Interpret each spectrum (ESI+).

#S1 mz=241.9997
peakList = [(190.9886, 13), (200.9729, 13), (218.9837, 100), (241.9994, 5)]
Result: Reads as inorganic or metal-containing ion. Confidence 0.80. It comes off at 33 s.

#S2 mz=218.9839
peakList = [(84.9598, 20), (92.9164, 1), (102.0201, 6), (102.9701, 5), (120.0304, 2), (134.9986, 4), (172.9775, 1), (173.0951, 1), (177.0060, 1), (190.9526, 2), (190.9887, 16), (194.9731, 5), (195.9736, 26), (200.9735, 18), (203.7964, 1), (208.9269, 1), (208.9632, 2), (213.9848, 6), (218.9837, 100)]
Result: Reads as inorganic or metal-containing ion. Confidence 0.80. It comes off at 34 s.

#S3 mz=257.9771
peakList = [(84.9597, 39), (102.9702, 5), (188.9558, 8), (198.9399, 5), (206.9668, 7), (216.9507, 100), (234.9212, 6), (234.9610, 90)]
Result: Reads as inorganic or metal-containing ion. Confidence 0.80. It comes off at 34 s.

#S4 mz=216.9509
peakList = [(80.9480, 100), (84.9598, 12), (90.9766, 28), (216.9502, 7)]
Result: Reads as inorganic or metal-containing ion. Confidence 0.80. It comes off at 35 s.

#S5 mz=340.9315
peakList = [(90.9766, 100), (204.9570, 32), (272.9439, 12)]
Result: Reads as inorganic or metal-containing ion. Confidence 0.80. It comes off at 35 s.

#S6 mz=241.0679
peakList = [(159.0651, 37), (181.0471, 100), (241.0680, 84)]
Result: Tentatively triacetin, CC(=O)OCC(COC(C)=O)OC(C)=O or a related isomer (C9H14O6, [M+Na]+). Confidence 0.64. It comes off at 36 s.
Possible structures for C9H14O6 [M+Na]+ (probability): triacetin, CC(=O)OCC(COC(C)=O)OC(C)=O: 32%; dimethyl 3-acetyloxypentanedioate, COC(=O)CC(CC(=O)OC)OC(C)=O: 4%; none of these: 64%
Peak assignments: 159.0651 C7H11O4+ (C2H3NaO2 lost); 181.0471 C7H10NaO4+ (C2H4O2 lost); 241.0680 precursor

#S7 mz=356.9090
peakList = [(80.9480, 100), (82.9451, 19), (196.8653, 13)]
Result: Reads as inorganic or metal-containing ion. Confidence 0.80. It comes off at 36 s.

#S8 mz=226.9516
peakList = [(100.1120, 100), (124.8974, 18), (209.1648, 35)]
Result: Reads as inorganic or metal-containing ion. A better scan would help confirm this. Confidence 0.78. It comes off at 37 s.

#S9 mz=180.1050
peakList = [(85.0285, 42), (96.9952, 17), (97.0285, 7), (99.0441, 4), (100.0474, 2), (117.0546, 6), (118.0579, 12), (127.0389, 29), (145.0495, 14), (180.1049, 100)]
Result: No annotation. It comes off at 37 s.

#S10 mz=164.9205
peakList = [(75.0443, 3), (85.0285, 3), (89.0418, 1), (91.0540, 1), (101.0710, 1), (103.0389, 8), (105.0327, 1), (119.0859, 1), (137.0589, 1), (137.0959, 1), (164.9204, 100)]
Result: Not annotated. It comes off at 37 s.

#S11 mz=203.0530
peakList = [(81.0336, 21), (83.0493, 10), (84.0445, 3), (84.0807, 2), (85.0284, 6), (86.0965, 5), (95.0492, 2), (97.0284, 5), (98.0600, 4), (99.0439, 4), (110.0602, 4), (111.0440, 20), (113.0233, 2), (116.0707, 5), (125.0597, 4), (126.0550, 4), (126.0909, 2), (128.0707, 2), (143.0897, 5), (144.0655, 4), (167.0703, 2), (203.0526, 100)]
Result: Small ions: 126.0550 C6H8NO2+, 125.0597 C7H9O2+, 111.0440 C6H7O2+, 110.0602 C6H8NO+, 99.0439 C5H7O2+, 98.0600 C5H8NO+, 85.0284 C4H5O2+, 84.0445 C4H6NO+. It comes off at 38 s.

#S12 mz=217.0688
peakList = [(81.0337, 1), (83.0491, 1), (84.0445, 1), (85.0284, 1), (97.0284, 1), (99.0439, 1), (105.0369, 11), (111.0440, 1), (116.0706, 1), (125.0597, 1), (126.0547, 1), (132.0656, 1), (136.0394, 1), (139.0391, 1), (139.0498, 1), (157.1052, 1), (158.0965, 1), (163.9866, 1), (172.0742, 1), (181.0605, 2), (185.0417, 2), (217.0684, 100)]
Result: Best ion formula, uncertain: C7H14NaO6+. This ion alone may not settle the call. It comes off at 39 s.

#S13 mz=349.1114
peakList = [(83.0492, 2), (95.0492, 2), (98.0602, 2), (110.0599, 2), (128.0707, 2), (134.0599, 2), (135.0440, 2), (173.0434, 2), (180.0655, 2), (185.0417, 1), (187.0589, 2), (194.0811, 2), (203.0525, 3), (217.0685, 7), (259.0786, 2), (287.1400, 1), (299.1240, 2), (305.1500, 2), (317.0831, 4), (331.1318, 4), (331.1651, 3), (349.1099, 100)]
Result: Best ion formula, uncertain: C12H22NaO10+. A better scan would help confirm this. It comes off at 39 s.

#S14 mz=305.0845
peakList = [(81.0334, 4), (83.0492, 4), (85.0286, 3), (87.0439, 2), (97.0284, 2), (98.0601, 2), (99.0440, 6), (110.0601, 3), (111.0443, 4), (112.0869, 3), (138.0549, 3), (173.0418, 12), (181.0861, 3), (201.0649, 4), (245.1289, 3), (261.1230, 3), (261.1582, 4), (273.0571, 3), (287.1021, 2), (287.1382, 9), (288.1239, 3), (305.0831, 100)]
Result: Best ion formula, uncertain: C10H18NaO9+. It comes off at 39 s.

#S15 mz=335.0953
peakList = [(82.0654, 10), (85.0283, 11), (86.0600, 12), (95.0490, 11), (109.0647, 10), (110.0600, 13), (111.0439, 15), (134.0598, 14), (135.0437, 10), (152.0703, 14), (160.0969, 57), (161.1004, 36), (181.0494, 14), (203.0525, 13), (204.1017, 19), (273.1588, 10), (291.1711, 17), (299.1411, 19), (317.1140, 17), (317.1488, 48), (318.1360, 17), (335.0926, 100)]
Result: Neutral losses: C5H8O4 to 203.0525. Small ions: 160.0969 C7H14NO3+, 152.0703 C8H10NO2+, 111.0439 C6H7O2+, 110.0600 C6H8NO+, 109.0647 C7H9O+, 95.0490 C6H7O+, 86.0600 C4H8NO+, 85.0283 C4H5O2+, 82.0654 C5H8N+. It comes off at 39 s.

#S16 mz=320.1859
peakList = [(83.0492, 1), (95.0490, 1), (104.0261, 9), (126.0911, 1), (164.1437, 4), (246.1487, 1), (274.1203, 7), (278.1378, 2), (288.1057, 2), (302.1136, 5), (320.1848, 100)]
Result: Best ion formula, uncertain: C18H26NO4+. Confidence 0.51. It comes off at 42 s.
Possible structures for C18H25NO4 [M+H]+ (probability): Asperumine, CC=C(C)C(=O)OCC1=CCN2CCC(OC(=O)C(C)=CC)C12: 10%; none of these: 90%
Peak assignments: 83.0492 C5H7O+; 95.0490 C6H7O+; 104.0261 C7H4O+•; 126.0911 C7H12NO+ (C11H14O3 lost); 164.1437 C11H18N+ (C7H8O4 lost); 246.1487 C15H20NO2+ (C3H6O2 lost); 274.1203 C16H18O4+•; 278.1378 C15H20NO4+ (C3H6 lost); 320.1848 precursor

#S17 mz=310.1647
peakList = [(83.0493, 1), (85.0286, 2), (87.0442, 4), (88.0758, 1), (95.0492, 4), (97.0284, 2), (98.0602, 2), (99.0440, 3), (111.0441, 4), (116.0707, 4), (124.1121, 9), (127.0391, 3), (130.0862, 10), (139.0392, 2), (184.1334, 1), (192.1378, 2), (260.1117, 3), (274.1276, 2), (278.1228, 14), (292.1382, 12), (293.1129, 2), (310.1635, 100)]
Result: Best ion formula, uncertain: C16H24NO5+. This ion alone may not settle the call. Confidence 0.72. It comes off at 42 s.
Peak assignments: 83.0493 C5H7O+; 85.0286 C4H5O2+; 87.0442 C4H7O2+; 88.0758 C4H10NO+; 95.0492 C6H7O+; 97.0284 C5H5O2+; 98.0602 C5H8NO+; 99.0440 C5H7O2+; 111.0441 C6H7O2+ (C10H17NO3 lost); 116.0707 C5H10NO2+ (C11H14O3 lost); 124.1121 C8H14N+ (C8H10O5 lost); 127.0391 C6H7O3+ (C10H17NO2 lost); 130.0862 C6H12NO2+ (C10H12O3 lost); 139.0392 C7H7O3+ (C9H17NO2 lost); 184.1334 C10H18NO2+ (C6H6O3 lost); 192.1378 C12H18NO+ (C4H6O4 lost); 310.1635 precursor

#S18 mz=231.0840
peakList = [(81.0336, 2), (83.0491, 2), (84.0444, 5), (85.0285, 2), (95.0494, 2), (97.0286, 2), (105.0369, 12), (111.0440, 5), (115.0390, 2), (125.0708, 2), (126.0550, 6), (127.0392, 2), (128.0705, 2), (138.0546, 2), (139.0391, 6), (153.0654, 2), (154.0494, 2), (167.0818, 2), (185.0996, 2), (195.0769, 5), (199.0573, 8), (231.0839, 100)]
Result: Best ion formula, uncertain: C8H16NaO6+. A better scan would help confirm this. It comes off at 43 s.

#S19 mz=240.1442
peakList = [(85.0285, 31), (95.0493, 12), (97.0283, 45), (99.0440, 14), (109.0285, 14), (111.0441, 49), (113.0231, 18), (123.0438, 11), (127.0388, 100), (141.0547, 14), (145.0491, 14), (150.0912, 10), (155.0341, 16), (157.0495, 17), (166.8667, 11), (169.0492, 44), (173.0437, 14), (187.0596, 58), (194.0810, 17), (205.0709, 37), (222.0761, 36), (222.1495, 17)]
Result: Best ion formula, uncertain: C9H22NO6+. This spectrum alone may not be enough to confirm it. Confidence 0.66. It comes off at 44 s.
Possible structures for C9H18O6 [M+NH4]+ (probability): 2-(hydroxymethyl)-6-propan-2-yloxyoxane-3,4,5-triol, CC(C)OC1OC(CO)C(O)C(O)C1O: 24%; 2-(hydroxymethyl)-6-propoxyoxane-3,4,5-triol, CCCOC1OC(CO)C(O)C(O)C1O: 14%; none of these: 62%
Peak assignments: 85.0285 C4H5O2+ (C5H17NO4 lost); 95.0493 C6H7O+ (C3H15NO5 lost); 97.0283 C5H5O2+ (C4H17NO4 lost); 99.0440 C5H7O2+ (C4H15NO4 lost); 109.0285 C6H5O2+ (C3H17NO4 lost); 111.0441 C6H7O2+ (C3H15NO4 lost); 113.0231 C5H5O3+ (C4H17NO3 lost); 123.0438 C7H7O2+ (C2H15NO4 lost); 127.0388 C6H7O3+ (C3H15NO3 lost); 141.0547 C7H9O3+ (C2H13NO3 lost); 145.0491 C6H9O4+ (C3H13NO2 lost); 150.0912 C9H12NO+ (H10O5 lost)

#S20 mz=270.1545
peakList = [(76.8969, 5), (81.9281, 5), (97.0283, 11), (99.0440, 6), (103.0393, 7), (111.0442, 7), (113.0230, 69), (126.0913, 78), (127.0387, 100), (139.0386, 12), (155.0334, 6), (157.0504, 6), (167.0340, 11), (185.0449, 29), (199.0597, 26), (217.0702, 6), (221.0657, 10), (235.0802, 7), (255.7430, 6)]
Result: Best ion formula, uncertain: C10H24NO7+. This ion alone may not settle the call. Confidence 0.53. It comes off at 46 s.
Peak assignments: 97.0283 C5H5O2+ (C5H19NO5 lost); 99.0440 C5H7O2+ (C5H17NO5 lost); 103.0393 C4H7O3+ (C6H17NO4 lost); 111.0442 C6H7O2+ (C4H17NO5 lost); 113.0230 C5H5O3+ (C5H19NO4 lost); 126.0913 C7H12NO+ (C3H12O6 lost); 127.0387 C6H7O3+ (C4H17NO4 lost); 139.0386 C7H7O3+ (C3H17NO4 lost); 157.0504 C7H9O4+ (C3H15NO3 lost)

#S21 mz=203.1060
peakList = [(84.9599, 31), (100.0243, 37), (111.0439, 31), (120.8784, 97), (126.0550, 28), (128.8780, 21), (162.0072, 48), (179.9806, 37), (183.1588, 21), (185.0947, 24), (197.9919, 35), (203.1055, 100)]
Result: Neutral losses: H2O to 185.0947. Small ions: 111.0439 C6H7O2+. It comes off at 47 s.

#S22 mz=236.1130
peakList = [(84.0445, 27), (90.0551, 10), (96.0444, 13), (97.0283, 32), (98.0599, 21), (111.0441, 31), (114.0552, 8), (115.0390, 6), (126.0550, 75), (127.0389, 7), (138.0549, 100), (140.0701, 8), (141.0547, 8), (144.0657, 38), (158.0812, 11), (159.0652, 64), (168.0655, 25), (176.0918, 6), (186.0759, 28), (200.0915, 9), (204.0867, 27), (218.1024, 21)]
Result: [M+H]+ of C9H17NO6; probably Methyl 2-acetamido-2-deoxy-glucopyranoside, COC1OC(CO)C(O)C(O)C1NC(C)=O or a near isomer. Class: Organooxygen compounds. Confidence 0.76. It comes off at 51 s.
Peak assignments: 84.0445 C4H6NO+ (C5H12O5 lost); 90.0551 C3H8NO2+ (C6H10O4 lost); 96.0444 C5H6NO+ (C4H12O5 lost); 97.0283 C5H5O2+ (C4H13NO4 lost); 98.0599 C5H8NO+ (C4H10O5 lost); 111.0441 C6H7O2+ (C3H11NO4 lost); 114.0552 C5H8NO2+ (C4H10O4 lost); 115.0390 C5H7O3+ (C4H11NO3 lost); 126.0550 C6H8NO2+ (C3H10O4 lost); 127.0389 C6H7O3+ (C3H11NO3 lost); 138.0549 C7H8NO2+ (C2H10O4 lost); 140.0701 C7H10NO2+ (C2H8O4 lost); 141.0547 C7H9O3+ (C2H9NO3 lost); 144.0657 C6H10NO3+ (C3H8O3 lost); 158.0812 C7H12NO3+ (C2H6O3 lost); 159.0652 C7H11O4+ (C2H7NO2 lost); 168.0655 C8H10NO3+ (CH8O3 lost); 176.0918 C7H14NO4+ (C2H4O2 lost); 186.0759 C8H12NO4+ (CH6O2 lost); 200.0915 C9H14NO4+ (2 H2O lost); 204.0867 C8H14NO5+ (CH4O lost); 218.1024 C9H16NO5+ (H2O lost)

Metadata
Source given for the study: environmental samples
Acquired on: Q Exactive
Sample: material: dissolved organic matter from seawater (PPL extract); method: C18 reverse phase, Q Exactive, positive ESI; extract: solid phase extraction (PPL), methanol
Study: Lab ETNP 2017 and 2018
Keywords: DOM, marine metabolomes
